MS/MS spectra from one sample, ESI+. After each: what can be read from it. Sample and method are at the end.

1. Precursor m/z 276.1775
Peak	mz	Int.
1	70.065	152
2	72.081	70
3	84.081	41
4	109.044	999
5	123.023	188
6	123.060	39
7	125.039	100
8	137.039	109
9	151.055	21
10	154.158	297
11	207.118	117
Low-mass fragments fit 72.081 C4H10N+, 70.065 C4H8N+. Often a marker: 70.065 (proline immonium); isomers are possible. No formula scored well. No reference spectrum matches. It comes off at 449 s.

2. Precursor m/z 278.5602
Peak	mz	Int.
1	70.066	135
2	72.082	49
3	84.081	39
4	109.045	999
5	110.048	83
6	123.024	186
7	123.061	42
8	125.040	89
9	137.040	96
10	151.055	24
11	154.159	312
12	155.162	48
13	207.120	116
Low-mass fragments fit 70.066 C4H8N+. No formula scored well. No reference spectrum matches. It comes off at 449 s.

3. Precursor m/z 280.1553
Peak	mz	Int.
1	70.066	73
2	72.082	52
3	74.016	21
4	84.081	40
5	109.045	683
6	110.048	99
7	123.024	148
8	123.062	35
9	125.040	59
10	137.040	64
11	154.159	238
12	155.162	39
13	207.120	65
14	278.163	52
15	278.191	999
Low-mass fragments fit 154.159 C10H20N+, 72.082 C4H10N+, 70.066 C4H8N+. No formula scored well. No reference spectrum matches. It comes off at 449 s.

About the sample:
Source given for the study: Law enforcement seizures, Powder
Material: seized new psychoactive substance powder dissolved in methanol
Extract: methanol
Title: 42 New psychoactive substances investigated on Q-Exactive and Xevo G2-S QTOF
